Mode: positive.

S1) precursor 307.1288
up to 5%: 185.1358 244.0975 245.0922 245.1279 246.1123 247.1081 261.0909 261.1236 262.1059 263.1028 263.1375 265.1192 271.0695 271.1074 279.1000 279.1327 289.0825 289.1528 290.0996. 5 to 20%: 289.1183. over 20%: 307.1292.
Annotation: Composition C15H19N2O5+; not identified further. Retention 103 s.

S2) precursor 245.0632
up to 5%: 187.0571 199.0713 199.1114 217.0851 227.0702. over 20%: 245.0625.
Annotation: Ranked ion formulas (unconfirmed): C14H13O2S+ (score 0.10, explains 35%). Retention 98 s.

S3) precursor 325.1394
up to 5%: 126.0910 [C7H12NO+] 235.1076 [C12H15N2O3+] 236.0923 237.0868 [C11H13N2O4+] 237.1075 [C8H17N2O6+] 246.0755 [C13H12NO4+] 246.1120 [C14H16NO3+] 261.0863 [C13H13N2O4+] 261.1233 262.1060 [C14H16NO4+] 263.1033 263.1379 [C14H19N2O3+] 264.1287 265.1204 266.1025 279.0964 [C13H15N2O5+] 280.1173 [C14H18NO5+] 281.1489 [C14H21N2O4+] 289.0831 289.1180 [C15H17N2O4+] 290.1011 [C15H16NO5+] 293.1129 [C14H17N2O5+] 307.1664. 5 to 20%: 279.1333 [C14H19N2O4+] 307.0916 308.1122 [C15H18NO6+]. over 20%: 307.1286 [C15H19N2O5+] 325.1395 [C15H21N2O6+ (precursor)].
Annotation: Likely formula C15H20N2O6 ([M+H]+, ion C15H21N2O6+). Retention 104 s.

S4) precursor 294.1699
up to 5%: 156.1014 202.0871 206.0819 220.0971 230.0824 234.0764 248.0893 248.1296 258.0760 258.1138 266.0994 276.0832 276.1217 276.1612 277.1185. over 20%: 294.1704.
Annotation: Likely metal adduct ion. This scan alone may not settle the call. Retention 105 s.

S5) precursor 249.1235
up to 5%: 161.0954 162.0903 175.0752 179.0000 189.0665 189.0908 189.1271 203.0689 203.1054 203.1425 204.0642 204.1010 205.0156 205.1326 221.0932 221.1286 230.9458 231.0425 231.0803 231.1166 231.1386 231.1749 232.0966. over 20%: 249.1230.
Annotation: Composition C13H17N2O3+; not identified further. This scan alone may not settle the call. Retention 97 s.

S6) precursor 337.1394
up to 5%: 220.0956 234.0768 245.0799 263.1002 273.0842 273.1246 274.1054 275.1037 275.1398 277.0792 277.1208 278.0992 291.1005 291.1314 292.0796 292.1160 [C15H18NO5+] 293.1126 [C14H17N2O5+] 293.1486 [C15H21N2O4+] 301.0806 301.1161 [C16H17N2O4+] 302.1000 [C16H16NO5+] 305.1090 309.1050 319.1627 320.1107 [C16H18NO6+]. 5 to 20%: 319.0907. over 20%: 319.1271 [C16H19N2O5+] 337.1381 [C16H21N2O6+ (precursor)].
Annotation: Ion formula probably C16H21N2O6+. Retention 105 s.

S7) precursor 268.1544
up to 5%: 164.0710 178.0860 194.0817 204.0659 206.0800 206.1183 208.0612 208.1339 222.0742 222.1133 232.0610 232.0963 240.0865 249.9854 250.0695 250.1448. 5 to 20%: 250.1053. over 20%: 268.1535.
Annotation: Composition C14H22NO4+; not identified further. This ion alone may not settle the call. Retention 104 s.

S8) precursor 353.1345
up to 5%: 125.0597 [C7H9O2+] 168.0652 [C8H10NO3+] 174.1118 [C8H16NO3+] 175.1142 193.1250 265.1185 273.1216 [C15H17N2O3+] 289.0767 290.1013 [C15H16NO5+] 291.0960 [C14H15N2O5+] 293.0762 [C13H13N2O6+] 308.1107 [C15H18NO6+] 309.0980 309.1457 317.0749 318.0968 [C16H16NO6+] 325.1403 335.1615. 5 to 20%: 289.1156 291.1328 [C15H19N2O4+] 293.1118 [C14H17N2O5+] 307.0907 [C14H15N2O6+] 307.1277 [C15H19N2O5+] 317.1118 [C16H17N2O5+] 335.0851 336.1081. over 20%: 335.1225 [C16H19N2O6+] 353.1332 [C16H21N2O7+ (precursor)].
Annotation: Ion formula probably C16H21N2O7+. This scan alone may not settle the call. Retention 95 s.

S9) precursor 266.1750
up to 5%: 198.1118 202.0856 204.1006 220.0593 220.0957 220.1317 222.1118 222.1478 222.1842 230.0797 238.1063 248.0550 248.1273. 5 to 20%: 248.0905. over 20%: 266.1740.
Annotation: Ion formula probably C15H24NO3+. This scan alone may not settle the call. Retention 108 s.

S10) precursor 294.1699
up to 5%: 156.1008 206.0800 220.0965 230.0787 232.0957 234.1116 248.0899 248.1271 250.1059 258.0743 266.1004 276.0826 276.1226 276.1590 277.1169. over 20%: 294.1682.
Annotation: Likely metal adduct ion. This scan alone may not settle the call. Retention 102 s.

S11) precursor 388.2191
5 to 20%: 86.0960 [C5H12N+] 101.0704 [C4H9N2O+] 128.0808 [C5H10N3O+] 195.0757 [C9H11N2O3+] 197.1283 [C10H17N2O2+] 223.0689 242.1499 307.0788 308.1594 [C15H22N3O4+] 325.0904 342.1440 352.1005 353.0887 354.1643 370.1031 370.1439. over 20%: 84.0440 [C4H6NO+] 129.0653 [C5H9N2O2+] 132.1014 [C6H14NO2+] 146.0918 [C5H12N3O2+] 211.1184 [C9H15N4O2+] 212.1027 [C9H14N3O3+] 239.1133 [C10H15N4O3+] 240.0970 [C10H14N3O4+] 243.1331 [C11H19N2O4+] 257.1242 [C10H17N4O4+] 353.1805 [C16H25N4O5+] 370.2072 [C16H28N5O5+].
Annotation: [M+H]+ of C16H29N5O6; a weak lead is Gln-Gln-Ile, CCC(C)C(NC(=O)C(CCC(N)=O)NC(=O)C(N)CCC(N)=O)C(=O)O or something close to it. Retention 108 s.
Structure candidates for C16H29N5O6 [M+H]+, most likely first: 0.28 Gln-Gln-Leu, CC(C)CC(NC(=O)C(CCC(N)=O)NC(=O)C(N)CCC(N)=O)C(=O)O; 0.15 Gln-Gln-Ile, CCC(C)C(NC(=O)C(CCC(N)=O)NC(=O)C(N)CCC(N)=O)C(=O)O; 0.57 none of these

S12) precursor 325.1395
up to 5%: 209.1166 235.1088 237.0867 [C11H13N2O4+] 237.1124 244.0967 251.1034 261.1235 262.1060 [C14H16NO4+] 263.1037 263.1397 265.1196 279.1012 279.1324 [C14H19N2O4+] 280.0808 280.1176 [C14H18NO5+] 281.1133 281.1509 283.0913 289.0822 289.1177 [C15H17N2O4+] 290.0999 293.1125 [C14H17N2O5+] 297.1101 307.1646 308.1101. 5 to 20%: 307.0927. over 20%: 307.1286 [C15H19N2O5+] 325.1397 [C15H21N2O6+ (precursor)].
Annotation: Likely formula C15H20N2O6 ([M+H]+, ion C15H21N2O6+). Retention 100 s.

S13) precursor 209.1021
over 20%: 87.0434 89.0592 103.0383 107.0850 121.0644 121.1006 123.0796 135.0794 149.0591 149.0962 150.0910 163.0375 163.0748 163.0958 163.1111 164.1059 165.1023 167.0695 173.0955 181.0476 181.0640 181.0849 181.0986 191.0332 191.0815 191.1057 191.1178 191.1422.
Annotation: Ranked ion formulas (unconfirmed): C8H17O6+ (score 0.32, explains 33%). Neutral losses: CH2O2 to 163.0958. Fragments with one fitting formula: 163.1111 C11H15O+, 163.0958 C7H15O4+, 103.0383 C4H7O3+, 89.0592 C4H9O2+, 87.0434 C4H7O2+. Possible markers: 89.0592 (polyethylene glycol unit). Retention 99 s.

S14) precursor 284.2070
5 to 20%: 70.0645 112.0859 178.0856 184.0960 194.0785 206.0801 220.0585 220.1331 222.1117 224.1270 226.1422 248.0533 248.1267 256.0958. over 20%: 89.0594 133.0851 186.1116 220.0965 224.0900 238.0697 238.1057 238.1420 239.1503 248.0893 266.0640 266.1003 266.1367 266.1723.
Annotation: Ion formula probably C12H30NO6+. Retention 107 s.

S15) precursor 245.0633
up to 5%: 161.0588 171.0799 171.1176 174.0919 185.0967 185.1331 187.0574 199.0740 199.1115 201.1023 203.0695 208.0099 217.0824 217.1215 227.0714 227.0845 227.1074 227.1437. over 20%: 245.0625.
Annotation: Ion formula probably C8H14NaO7+. Retention 100 s.

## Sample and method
Source given for the study: environmental samples
Acquired on: LTQ Orbitrap Elite
Study design: Coastal water and aerosol were sampled near a polluted river mouth and a reference pier to test whether coastal water pollution transfers to the air in sea spray aerosol. Non-targeted LC-MS/MS profiled dissolved organic matter in water and aerosol extracts from several sites.
Method: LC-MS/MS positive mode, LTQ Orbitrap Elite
Material: seawater or river water
Latitude and longitude as deposited: 32.58 N, 117.14 W
Setting: pier ocean water
Site: Imperial Beach
Extract: PPL solid-phase extraction
Data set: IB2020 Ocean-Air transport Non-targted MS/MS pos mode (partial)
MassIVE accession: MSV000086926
